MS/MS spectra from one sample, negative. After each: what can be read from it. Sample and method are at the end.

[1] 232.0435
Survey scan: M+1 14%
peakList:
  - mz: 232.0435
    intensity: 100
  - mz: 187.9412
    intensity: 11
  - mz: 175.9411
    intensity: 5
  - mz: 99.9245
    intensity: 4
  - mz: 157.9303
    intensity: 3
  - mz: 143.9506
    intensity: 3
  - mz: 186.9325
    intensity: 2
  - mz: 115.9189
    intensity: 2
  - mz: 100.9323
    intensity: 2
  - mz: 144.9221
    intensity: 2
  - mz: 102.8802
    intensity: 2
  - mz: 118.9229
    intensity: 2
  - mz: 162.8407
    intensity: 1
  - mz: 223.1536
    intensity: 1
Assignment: Likely inorganic or metal-containing ion. It comes off at 256 s. Energy setting: 21.5.

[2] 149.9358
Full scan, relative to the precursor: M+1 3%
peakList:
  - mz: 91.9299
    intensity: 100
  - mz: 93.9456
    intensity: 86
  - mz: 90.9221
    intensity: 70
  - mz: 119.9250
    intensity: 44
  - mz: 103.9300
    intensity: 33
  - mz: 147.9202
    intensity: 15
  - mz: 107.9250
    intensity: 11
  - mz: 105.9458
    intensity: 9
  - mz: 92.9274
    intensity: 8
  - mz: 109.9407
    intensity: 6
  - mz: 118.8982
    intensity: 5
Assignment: Likely inorganic or metal-containing ion. It comes off at 242 s. Energy setting: 21.5.

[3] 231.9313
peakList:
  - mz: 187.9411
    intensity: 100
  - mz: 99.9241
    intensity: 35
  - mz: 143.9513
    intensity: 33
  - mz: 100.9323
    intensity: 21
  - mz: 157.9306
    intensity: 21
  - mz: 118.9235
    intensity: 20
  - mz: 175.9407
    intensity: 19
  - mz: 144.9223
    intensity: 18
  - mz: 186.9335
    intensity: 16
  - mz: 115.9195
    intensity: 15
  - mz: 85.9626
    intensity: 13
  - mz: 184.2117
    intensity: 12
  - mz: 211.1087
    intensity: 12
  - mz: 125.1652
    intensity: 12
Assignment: Likely inorganic or metal-containing ion. The spectrum may be mixed. It comes off at 246 s. Energy setting: 21.5.

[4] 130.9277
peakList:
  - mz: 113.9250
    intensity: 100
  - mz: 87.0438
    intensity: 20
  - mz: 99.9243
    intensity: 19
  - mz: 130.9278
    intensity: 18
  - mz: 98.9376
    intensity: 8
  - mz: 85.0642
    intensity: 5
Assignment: Likely inorganic or metal-containing ion. It comes off at 246 s. Energy setting: 21.5.

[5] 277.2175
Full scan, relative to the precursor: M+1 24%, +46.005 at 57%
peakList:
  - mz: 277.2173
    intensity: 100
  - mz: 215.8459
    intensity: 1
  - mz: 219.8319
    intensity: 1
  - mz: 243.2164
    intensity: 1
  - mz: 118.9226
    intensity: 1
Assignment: Ion formula probably C18H29O2-. It comes off at 256 s. Energy setting: 21.5.

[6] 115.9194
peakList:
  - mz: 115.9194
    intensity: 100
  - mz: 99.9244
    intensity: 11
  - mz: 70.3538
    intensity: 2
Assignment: Likely inorganic or metal-containing ion. This scan alone may not settle the call. It comes off at 244 s. Energy setting: 21.5.

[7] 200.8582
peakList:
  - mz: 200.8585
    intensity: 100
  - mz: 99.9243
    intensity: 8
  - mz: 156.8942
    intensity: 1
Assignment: Likely inorganic or metal-containing ion. This scan alone may not settle the call. It comes off at 247 s. Energy setting: 21.5.

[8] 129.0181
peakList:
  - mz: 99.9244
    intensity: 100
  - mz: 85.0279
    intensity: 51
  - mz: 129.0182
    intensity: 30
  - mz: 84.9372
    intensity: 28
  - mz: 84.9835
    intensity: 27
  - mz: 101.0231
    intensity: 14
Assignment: Likely inorganic or metal-containing ion. The spectrum may be mixed. It comes off at 246 s. Energy setting: 21.5.

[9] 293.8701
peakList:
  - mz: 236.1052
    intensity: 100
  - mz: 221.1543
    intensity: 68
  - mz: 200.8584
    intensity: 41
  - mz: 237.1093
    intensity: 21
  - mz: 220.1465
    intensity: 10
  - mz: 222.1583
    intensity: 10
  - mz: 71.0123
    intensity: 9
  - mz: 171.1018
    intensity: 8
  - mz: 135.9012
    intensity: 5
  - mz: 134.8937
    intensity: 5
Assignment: Likely inorganic or metal-containing ion. This scan alone may not settle the call. The spectrum may be mixed. It comes off at 243 s. Energy setting: 21.5.

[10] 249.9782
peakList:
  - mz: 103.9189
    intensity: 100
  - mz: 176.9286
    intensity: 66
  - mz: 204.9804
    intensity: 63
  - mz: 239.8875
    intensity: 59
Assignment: Likely inorganic or metal-containing ion. It comes off at 246 s. Energy setting: 21.5.

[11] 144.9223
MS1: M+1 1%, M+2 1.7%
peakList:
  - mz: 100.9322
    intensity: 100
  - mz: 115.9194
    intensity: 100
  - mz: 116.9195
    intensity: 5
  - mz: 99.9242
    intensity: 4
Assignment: Likely inorganic or metal-containing ion. It comes off at 244 s. Energy setting: 21.5.

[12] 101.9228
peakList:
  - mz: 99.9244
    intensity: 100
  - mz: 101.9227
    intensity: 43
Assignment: Likely inorganic or metal-containing ion. This scan alone may not settle the call. The spectrum may be mixed. It comes off at 254 s. Energy setting: 21.5.

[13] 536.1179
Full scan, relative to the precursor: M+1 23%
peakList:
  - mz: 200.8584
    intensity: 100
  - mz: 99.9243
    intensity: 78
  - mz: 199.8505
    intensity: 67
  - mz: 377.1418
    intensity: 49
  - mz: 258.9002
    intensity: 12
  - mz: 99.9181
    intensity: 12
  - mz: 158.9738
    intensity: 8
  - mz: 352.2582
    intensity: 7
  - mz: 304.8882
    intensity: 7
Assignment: Likely inorganic or metal-containing ion. It comes off at 243 s. Energy setting: 21.5.

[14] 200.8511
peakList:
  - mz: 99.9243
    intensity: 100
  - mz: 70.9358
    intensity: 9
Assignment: Likely inorganic or metal-containing ion. This scan alone may not settle the call. The spectrum may be mixed. It comes off at 248 s. Energy setting: 21.5.

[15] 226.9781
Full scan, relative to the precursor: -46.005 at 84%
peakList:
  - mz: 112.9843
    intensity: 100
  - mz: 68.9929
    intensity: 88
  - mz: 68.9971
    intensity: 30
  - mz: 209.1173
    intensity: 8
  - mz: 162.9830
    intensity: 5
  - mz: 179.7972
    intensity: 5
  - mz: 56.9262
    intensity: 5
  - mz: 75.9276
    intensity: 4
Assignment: Likely inorganic or metal-containing ion. This scan alone may not settle the call. It comes off at 243 s. Energy setting: 21.5.

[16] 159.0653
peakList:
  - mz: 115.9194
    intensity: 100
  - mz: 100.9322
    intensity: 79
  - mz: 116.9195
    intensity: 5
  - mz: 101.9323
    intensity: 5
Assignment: Likely inorganic or metal-containing ion. The spectrum may be mixed. It comes off at 253 s. Energy setting: 21.5.

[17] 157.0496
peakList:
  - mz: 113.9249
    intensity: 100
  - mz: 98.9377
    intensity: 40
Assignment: Likely inorganic or metal-containing ion. The spectrum may be mixed. It comes off at 253 s. Energy setting: 21.5.

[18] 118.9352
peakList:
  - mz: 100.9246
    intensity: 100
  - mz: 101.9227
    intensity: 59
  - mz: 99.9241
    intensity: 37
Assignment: Likely inorganic or metal-containing ion. This scan alone may not settle the call. The spectrum may be mixed. It comes off at 245 s. Energy setting: 21.5.

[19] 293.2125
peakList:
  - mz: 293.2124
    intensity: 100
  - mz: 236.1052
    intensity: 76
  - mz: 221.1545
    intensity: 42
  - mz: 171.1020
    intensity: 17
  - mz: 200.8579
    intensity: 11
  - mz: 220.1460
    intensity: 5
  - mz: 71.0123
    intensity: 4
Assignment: Ion formula probably C18H29O3-. This ion alone may not settle the call. The spectrum may be mixed. It comes off at 249 s. Energy setting: 21.5.

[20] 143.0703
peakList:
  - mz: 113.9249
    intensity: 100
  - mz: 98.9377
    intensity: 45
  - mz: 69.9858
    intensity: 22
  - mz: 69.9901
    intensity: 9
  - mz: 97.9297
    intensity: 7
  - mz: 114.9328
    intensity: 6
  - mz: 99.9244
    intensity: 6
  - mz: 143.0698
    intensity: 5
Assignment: Likely inorganic or metal-containing ion. The spectrum may be mixed. It comes off at 246 s. Energy setting: 21.5.

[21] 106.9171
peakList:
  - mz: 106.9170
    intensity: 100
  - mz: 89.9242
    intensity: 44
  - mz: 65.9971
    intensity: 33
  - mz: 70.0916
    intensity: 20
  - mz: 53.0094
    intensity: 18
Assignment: Likely inorganic or metal-containing ion. This scan alone may not settle the call. It comes off at 254 s. Energy setting: 21.5.

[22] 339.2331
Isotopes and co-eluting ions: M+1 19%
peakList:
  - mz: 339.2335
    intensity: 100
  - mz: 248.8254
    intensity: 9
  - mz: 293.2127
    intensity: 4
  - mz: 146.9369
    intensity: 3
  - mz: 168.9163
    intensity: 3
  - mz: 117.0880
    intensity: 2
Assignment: The ion is C23H31O2-. This scan alone may not settle the call. It comes off at 251 s. Energy setting: 21.5.

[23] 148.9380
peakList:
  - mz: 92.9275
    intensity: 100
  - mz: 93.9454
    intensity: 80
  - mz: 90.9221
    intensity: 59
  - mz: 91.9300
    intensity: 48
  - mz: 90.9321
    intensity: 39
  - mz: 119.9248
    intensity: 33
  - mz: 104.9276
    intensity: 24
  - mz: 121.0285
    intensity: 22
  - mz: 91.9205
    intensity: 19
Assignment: Likely inorganic or metal-containing ion. The spectrum may be mixed. It comes off at 246 s. Energy setting: 21.5.

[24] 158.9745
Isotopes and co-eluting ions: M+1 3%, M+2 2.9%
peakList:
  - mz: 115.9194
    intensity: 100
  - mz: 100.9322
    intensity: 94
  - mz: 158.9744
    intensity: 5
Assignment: Likely inorganic or metal-containing ion. It comes off at 256 s. Energy setting: 21.5.

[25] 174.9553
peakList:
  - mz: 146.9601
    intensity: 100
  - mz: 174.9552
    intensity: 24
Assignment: Likely inorganic or metal-containing ion. It comes off at 255 s. Energy setting: 21.5.

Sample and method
Organism: Solanum lycopersicum
Mass spectrometer: Thermo Q Exactive Plus Orbitrap
Study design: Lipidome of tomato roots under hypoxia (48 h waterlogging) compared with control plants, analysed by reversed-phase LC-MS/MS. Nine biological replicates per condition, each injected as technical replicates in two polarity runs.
Material: roots
Treatment: hypoxia (48 h waterlogging)
Extract: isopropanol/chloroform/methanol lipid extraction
Strain: Moneymaker
Method: C30 reversed phase, negative mode
Data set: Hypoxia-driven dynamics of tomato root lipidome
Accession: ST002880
